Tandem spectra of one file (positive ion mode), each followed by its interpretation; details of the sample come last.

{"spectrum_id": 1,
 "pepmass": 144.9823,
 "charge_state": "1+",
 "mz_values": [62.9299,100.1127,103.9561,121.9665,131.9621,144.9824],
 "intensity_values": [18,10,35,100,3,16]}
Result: Reads as inorganic or metal-containing ion. tR 12.7 min.

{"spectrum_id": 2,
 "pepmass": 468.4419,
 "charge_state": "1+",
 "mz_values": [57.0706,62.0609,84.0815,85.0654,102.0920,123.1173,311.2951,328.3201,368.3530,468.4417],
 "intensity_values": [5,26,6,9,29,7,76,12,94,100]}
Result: [M+H]+ of C29H57NO3; probably CCCCCCCCCCCCCCCCCC(=O)OCCN1C(C)(C)CC(O)CC1(C)C or a near isomer. Likely class: Fatty Acyls. tR 11.0 min.
Peak assignments: 468.4417 = C29H58NO3+ (precursor) | 368.3530 = C23H46NO2+ (loss of C6H12O) | 311.2951 = C20H39O2+ (loss of C9H19NO) | 123.1173 = C9H15+ | 102.0920 = C5H12NO+ | 85.0654 = C5H9O+ | 84.0815 = C5H10N+ | 62.0609 = C2H8NO+ | 57.0706 = C4H9+
Structure candidates for C29H57NO3 [M+H]+, most likely first: CCCCCCCCCCCCCCCCCC(=O)OCCN1C(C)(C)CC(O)CC1(C)C 72% | not listed 28%

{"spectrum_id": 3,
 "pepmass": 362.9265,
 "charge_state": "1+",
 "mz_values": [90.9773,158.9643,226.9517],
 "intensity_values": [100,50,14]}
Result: Likely salt cluster ion: C5H5O10Na6+. tR 13.1 min.

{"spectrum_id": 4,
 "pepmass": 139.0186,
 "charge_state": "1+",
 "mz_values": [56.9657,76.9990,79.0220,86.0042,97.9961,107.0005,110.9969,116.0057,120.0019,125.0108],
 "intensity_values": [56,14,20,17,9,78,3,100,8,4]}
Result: Likely calcium adduct ion: CaC4H7N2O+. A better scan would help confirm this. tR 9.8 min.

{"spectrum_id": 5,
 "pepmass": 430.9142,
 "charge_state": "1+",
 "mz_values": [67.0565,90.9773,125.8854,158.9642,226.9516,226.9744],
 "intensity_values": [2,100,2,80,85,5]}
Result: Likely salt cluster ion: C6H6O12Na7+. tR 12.7 min.

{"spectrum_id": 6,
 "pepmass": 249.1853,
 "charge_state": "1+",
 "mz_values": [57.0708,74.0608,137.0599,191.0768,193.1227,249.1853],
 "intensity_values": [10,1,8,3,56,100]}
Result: Likely 3',5'-Bis(tert-butyl)-4'-hydroxyacetophenone, CC(=O)c1cc(C(C)(C)C)c(O)c(C(C)(C)C)c1 (C16H24O2, [M+H]+). tR 11.1 min.
Peak assignments: 249.1853 = C16H25O2+ (precursor) | 193.1227 = C12H17O2+ (loss of C4H8) | 137.0599 = C8H9O2+ (loss of C8H16) | 57.0708 = C4H9+ (loss of C12H16O2)
Structure candidates for C16H24O2 [M+H]+, most likely first: 3',5'-Bis(tert-butyl)-4'-hydroxyacetophenone, CC(=O)c1cc(C(C)(C)C)c(O)c(C(C)(C)C)c1 76% | 1-(3,5-ditert-butyl-2-hydroxyphenyl)ethanone, CC(=O)c1cc(C(C)(C)C)cc(C(C)(C)C)c1O 3% | 7-tert-butyl-2,2,8-trimethyl-3,4-dihydrochromen-6-ol, Cc1c2c(cc(O)c1C(C)(C)C)CCC(C)(C)O2 3% | not listed 18%

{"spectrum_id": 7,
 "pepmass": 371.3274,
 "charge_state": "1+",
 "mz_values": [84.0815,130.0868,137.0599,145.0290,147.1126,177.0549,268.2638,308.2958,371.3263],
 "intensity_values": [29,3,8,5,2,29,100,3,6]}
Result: Ion formula probably C21H43N2O3+. tR 10.2 min.
Peak assignments: 371.3263 = C21H43N2O3+ (precursor) | 268.2638 = C17H34NO+ (loss of C4H9NO2) | 137.0599 = C8H9O2+ | 84.0815 = C5H10N+

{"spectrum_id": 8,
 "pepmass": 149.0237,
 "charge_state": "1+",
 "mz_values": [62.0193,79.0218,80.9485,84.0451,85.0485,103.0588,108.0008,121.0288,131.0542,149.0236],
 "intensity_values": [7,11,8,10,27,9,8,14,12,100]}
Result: The ion is C8H5O3+. A better scan would help confirm this. tR 11.3 min.

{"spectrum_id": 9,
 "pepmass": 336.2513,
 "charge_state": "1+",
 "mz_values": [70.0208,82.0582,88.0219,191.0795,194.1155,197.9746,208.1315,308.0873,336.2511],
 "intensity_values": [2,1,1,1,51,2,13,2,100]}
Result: The ion is C18H35NNaO3+. Likely class: Carboxylic acids and derivatives. A better scan would help confirm this. tR 10.1 min.
Peak assignments: 336.2511 = C18H35NNaO3+ (precursor) | 208.1315 = C10H19NNaO2+ (loss of C8H16O) | 194.1155 = C9H17NNaO2+ (loss of C9H18O)
Structure candidates for C18H35NO3 [M+Na]+, most likely first: N-palmitoylglycine, CCCCCCCCCCCCCCCC(=O)NCC(=O)O 22% | 9-(nonanoylamino)nonanoic Acid, CCCCCCCCC(=O)NCCCCCCCCC(=O)O 3% | not listed 75%

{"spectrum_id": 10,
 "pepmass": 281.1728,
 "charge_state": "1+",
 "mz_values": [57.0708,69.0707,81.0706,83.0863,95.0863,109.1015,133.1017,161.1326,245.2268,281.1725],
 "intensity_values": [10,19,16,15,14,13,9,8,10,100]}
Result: Ion formula probably C14H26NaO4+. tR 10.8 min.
Peak assignments: 281.1725 = C14H26NaO4+ (precursor) | 161.1326 = C12H17+ (loss of C2H9NaO4) | 133.1017 = C10H13+ (loss of C4H13NaO4) | 109.1015 = C8H13+ (loss of C6H13NaO4) | 95.0863 = C7H11+ (loss of C7H15NaO4) | 83.0863 = C6H11+ (loss of C8H15NaO4) | 81.0706 = C6H9+ | 69.0707 = C5H9+ | 57.0708 = C4H9+

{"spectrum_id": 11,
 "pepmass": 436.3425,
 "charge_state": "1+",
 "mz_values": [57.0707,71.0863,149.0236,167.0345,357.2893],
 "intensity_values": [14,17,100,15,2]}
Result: Likely formula C26H42O4 ([M+NH4]+, ion C26H46NO4+). tR 12.5 min.
Peak assignments: 167.0345 = C8H7O4+ | 149.0236 = C8H5O3+ | 71.0863 = C5H11+ | 57.0707 = C4H9+
Structure candidates for C26H42O4 [M+NH4]+, most likely first: Dinonyl phthalate, CCCCCCCCCOC(=O)c1ccccc1C(=O)OCCCCCCCCC 11% | Octyl decyl phthalate, CCCCCCCCCCOC(=O)c1ccccc1C(=O)OCCCCCCCC 5% | 1-O-heptyl 2-O-undecyl benzene-1,2-dicarboxylate, CCCCCCCCCCCOC(=O)c1ccccc1C(=O)OCCCCCCC 4% | bis(2-ethylheptyl) benzene-1,2-dicarboxylate, CCCCCC(CC)COC(=O)c1ccccc1C(=O)OCC(CC)CCCCC 3% | not listed 77%

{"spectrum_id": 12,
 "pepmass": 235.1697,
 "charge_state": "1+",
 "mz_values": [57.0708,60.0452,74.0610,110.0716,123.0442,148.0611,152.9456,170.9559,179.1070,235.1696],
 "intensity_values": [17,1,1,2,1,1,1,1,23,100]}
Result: Likely 3,5-Ditert-butyl-4-hydroxybenzaldehyde, CC(C)(C)c1cc(C=O)cc(C(C)(C)C)c1O (C15H22O2, [M+H]+). tR 11.0 min.
Peak assignments: 235.1696 = C15H23O2+ (precursor) | 179.1070 = C11H15O2+ (loss of C4H8) | 123.0442 = C7H7O2+ (loss of C8H16) | 57.0708 = C4H9+ (loss of C11H14O2)
Structure candidates for C15H22O2 [M+H]+, most likely first: 3,5-Ditert-butyl-4-hydroxybenzaldehyde, CC(C)(C)c1cc(C=O)cc(C(C)(C)C)c1O 88% | 3,5-Di-tert-butylsalicylaldehyde, CC(C)(C)c1cc(C=O)c(O)c(C(C)(C)C)c1 6% | not listed 6%

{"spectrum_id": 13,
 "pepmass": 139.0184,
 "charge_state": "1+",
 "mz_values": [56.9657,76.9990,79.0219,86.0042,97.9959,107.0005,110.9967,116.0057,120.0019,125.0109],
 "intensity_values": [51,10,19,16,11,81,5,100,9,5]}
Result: Likely calcium adduct ion: CaC4H7N2O+. A better scan would help confirm this. tR 10.2 min.

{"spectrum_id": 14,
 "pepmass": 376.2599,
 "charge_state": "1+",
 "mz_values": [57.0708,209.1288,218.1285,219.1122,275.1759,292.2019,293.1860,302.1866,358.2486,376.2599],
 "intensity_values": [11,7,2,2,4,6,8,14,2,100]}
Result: Likely CC(C)(C)C(=O)Nc1cc(NC(=O)C(C)(C)C)cc(NC(=O)C(C)(C)C)c1 (C21H33N3O3, [M+H]+). Likely class: Benzene and substituted derivatives. tR 10.0 min.
Peak assignments: 376.2599 = C21H34N3O3+ (precursor) | 358.2486 = C21H32N3O2+ (loss of H2O) | 302.1866 = C17H24N3O2+ (loss of C4H10O) | 293.1860 = C16H25N2O3+ (loss of C5H9N) | 292.2019 = C16H26N3O2+ (loss of C5H8O) | 275.1759 = C16H23N2O2+ (loss of C5H11NO) | 218.1285 = C12H16N3O+ (loss of C9H18O2) | 209.1288 = C11H17N2O2+ (loss of C10H17NO) | 57.0708 = C4H9+
Structure candidates for C21H33N3O3 [M+H]+, most likely first: CC(C)(C)C(=O)Nc1cc(NC(=O)C(C)(C)C)cc(NC(=O)C(C)(C)C)c1 75% | not listed 25%

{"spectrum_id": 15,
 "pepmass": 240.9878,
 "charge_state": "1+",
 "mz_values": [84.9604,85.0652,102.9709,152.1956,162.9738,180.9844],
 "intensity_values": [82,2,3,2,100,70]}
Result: Reads as inorganic or metal-containing ion. tR 9.9 min.

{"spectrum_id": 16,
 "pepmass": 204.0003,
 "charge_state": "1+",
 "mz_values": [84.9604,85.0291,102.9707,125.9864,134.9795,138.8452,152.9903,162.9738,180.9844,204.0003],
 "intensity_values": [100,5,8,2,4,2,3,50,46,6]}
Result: Reads as inorganic or metal-containing ion. tR 10.1 min.

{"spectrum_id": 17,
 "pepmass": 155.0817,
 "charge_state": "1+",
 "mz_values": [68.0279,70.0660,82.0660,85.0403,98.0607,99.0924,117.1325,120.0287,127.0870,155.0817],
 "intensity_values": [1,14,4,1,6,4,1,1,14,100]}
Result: [M+H]+ of C7H10N2O2; probably Cyclo-prolylglycine, O=C1NCC(=O)N2CCCC12 or a near isomer. Likely class: Carboxylic acids and derivatives. tR 11.9 min.
Peak assignments: 155.0817 = C7H11N2O2+ (precursor) | 127.0870 = C6H11N2O+ (loss of CO) | 99.0924 = C5H11N2+ (loss of C2O2) | 98.0607 = C5H8NO+ (loss of C2H3NO) | 85.0403 = C3H5N2O+ (loss of C4H6O) | 82.0660 = C5H8N+ (loss of C2H3NO2) | 70.0660 = C4H8N+ (loss of C3H3NO2)
Structure candidates for C7H10N2O2 [M+H]+, most likely first: Cyclo-prolylglycine, O=C1NCC(=O)N2CCCC12 46% | not listed 54%

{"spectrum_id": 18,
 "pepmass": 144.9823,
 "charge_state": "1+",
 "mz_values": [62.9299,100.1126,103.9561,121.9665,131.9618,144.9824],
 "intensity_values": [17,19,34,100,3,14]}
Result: Reads as inorganic or metal-containing ion. tR 12.0 min.

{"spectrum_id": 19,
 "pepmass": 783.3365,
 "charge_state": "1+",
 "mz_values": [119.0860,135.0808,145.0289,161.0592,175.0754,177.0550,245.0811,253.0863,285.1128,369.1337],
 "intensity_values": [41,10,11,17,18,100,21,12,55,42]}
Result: Fragments with one fitting formula: 135.0808 C9H11O+, 119.0860 C9H11+. Formula: undetermined. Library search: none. tR 10.4 min.

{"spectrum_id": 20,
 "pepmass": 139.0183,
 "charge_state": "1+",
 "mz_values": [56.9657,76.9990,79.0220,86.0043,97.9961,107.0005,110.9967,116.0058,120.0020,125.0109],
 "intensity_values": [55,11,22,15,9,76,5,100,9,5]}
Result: Likely calcium adduct ion: CaC4H7N2O+. A better scan would help confirm this. tR 10.5 min.

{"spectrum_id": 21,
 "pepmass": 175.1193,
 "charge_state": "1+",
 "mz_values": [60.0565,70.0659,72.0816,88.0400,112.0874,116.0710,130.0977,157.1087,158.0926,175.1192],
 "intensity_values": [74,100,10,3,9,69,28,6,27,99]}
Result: [M+H]+ of C6H14N4O2; a weak lead is Arginine, NC(N)=NCCCC(N)C(=O)O or something close to it. tR 11.5 min.
Peak assignments: 175.1192 = C6H15N4O2+ (precursor) | 158.0926 = C6H12N3O2+ (loss of NH3) | 157.1087 = C6H13N4O+ (loss of H2O) | 130.0977 = C5H12N3O+ (loss of CH3NO) | 116.0710 = C5H10NO2+ (loss of CH5N3) | 112.0874 = C5H10N3+ (loss of CH5NO2) | 72.0816 = C4H10N+ (loss of C2H5N3O2) | 70.0659 = C4H8N+ (loss of C2H7N3O2)
Structure candidates for C6H14N4O2 [M+H]+, most likely first: Arginine, NC(N)=NCCCC(N)C(=O)O 49% | not listed 51%

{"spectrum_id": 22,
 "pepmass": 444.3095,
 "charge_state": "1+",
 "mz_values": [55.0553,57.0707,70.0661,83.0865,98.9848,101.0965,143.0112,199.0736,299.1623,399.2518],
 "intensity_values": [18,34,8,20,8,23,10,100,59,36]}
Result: Likely formula C20H43O7P ([M+NH4]+, ion C20H47NO7P+). Likely class: Organic phosphoric acids and derivatives. tR 11.2 min.
Peak assignments: 399.2518 = C18H40O7P+ (loss of C2H7N) | 299.1623 = C12H28O6P+ (loss of C8H19NO) | 199.0736 = C6H16O5P+ | 143.0112 = C2H8O5P+ | 101.0965 = C6H13O+ | 98.9848 = H4O4P+ | 83.0865 = C6H11+ | 57.0707 = C4H9+ | 55.0553 = C4H7+

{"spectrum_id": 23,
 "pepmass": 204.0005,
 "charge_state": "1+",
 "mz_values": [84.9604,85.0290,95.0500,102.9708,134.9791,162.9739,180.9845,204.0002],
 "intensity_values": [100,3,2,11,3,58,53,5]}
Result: Reads as inorganic or metal-containing ion. tR 9.4 min.

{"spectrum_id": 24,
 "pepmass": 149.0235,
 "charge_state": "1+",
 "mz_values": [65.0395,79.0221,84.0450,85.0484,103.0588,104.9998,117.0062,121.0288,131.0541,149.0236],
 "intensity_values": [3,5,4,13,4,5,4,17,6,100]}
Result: Mass differences fit CO to 121.0288. Fragments with one fitting formula: 84.0450 C4H6NO+. Formula: undetermined. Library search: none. tR 10.9 min.

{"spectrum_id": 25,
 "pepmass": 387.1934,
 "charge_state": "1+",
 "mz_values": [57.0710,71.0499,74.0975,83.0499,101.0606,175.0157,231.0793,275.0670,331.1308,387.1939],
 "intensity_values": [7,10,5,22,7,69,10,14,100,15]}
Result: Ion formula probably C21H27N2O5+. tR 10.2 min.

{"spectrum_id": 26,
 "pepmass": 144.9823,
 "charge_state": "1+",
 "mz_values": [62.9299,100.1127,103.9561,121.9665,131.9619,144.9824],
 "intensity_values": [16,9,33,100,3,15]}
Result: Reads as inorganic or metal-containing ion. tR 13.1 min.

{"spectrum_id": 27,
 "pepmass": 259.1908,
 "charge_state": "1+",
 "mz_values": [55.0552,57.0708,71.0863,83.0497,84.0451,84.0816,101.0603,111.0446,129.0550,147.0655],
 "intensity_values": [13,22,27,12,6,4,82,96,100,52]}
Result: [M+H]+ of C14H26O4; probably Mono(2-ethylhexyl) adipate, CCCCC(CC)COC(=O)CCCCC(=O)O or a near isomer. tR 10.8 min.
Peak assignments: 147.0655 = C6H11O4+ (loss of C8H16) | 129.0550 = C6H9O3+ (loss of C8H18O) | 111.0446 = C6H7O2+ (loss of C8H20O2) | 101.0603 = C5H9O2+ (loss of C9H18O2) | 83.0497 = C5H7O+ (loss of C9H20O3) | 71.0863 = C5H11+ (loss of C9H16O4) | 57.0708 = C4H9+ | 55.0552 = C4H7+
Structure candidates for C14H26O4 [M+H]+, most likely first: Mono(2-ethylhexyl) adipate, CCCCC(CC)COC(=O)CCCCC(=O)O 40% | Diisobutyl adipate, CC(C)COC(=O)CCCCC(=O)OCC(C)C 4% | not listed 56%

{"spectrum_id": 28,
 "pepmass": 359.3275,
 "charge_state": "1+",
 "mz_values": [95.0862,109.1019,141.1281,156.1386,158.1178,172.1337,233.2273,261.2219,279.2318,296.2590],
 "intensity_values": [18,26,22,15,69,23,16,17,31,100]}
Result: Ion formula probably C20H43N2O3+. tR 10.3 min.
Peak assignments: 296.2590 = C18H34NO2+ (loss of C2H9NO) | 233.2273 = C17H29+ (loss of C3H14N2O3) | 172.1337 = C9H18NO2+ (loss of C11H25NO) | 158.1178 = C8H16NO2+ | 156.1386 = C9H18NO+ | 141.1281 = C9H17O+ | 109.1019 = C8H13+ | 95.0862 = C7H11+

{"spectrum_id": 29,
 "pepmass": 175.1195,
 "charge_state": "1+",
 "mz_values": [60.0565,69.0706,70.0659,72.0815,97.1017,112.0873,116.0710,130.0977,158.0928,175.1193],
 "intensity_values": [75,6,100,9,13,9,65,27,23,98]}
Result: [M+H]+ of C6H14N4O2; a weak lead is Arginine, NC(N)=NCCCC(N)C(=O)O or something close to it. tR 10.8 min.
Peak assignments: 175.1193 = C6H15N4O2+ (precursor) | 158.0928 = C6H12N3O2+ (loss of NH3) | 130.0977 = C5H12N3O+ (loss of CH3NO) | 116.0710 = C5H10NO2+ (loss of CH5N3) | 112.0873 = C5H10N3+ (loss of CH5NO2) | 72.0815 = C4H10N+ (loss of C2H5N3O2) | 70.0659 = C4H8N+ (loss of C2H7N3O2)
Structure candidates for C6H14N4O2 [M+H]+, most likely first: Arginine, NC(N)=NCCCC(N)C(=O)O 48% | not listed 52%

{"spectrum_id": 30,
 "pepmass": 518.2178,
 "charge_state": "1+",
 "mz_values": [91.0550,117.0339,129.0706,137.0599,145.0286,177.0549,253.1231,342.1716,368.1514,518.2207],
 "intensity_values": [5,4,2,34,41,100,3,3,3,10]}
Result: Ranked ion formulas (unconfirmed): C22H36N3O9S+ 0.29. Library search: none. tR 9.7 min.

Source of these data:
Sample origin: Bacteroides vulgatus
MS platform: Q Exactive
Extract: methanol-water 1:1
Strain: ATCC 8482
Time: 18 h
Treatment: chemical mixture added
Method: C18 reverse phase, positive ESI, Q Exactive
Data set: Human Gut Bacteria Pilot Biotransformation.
Tags: biotransformation, hamburger
Repository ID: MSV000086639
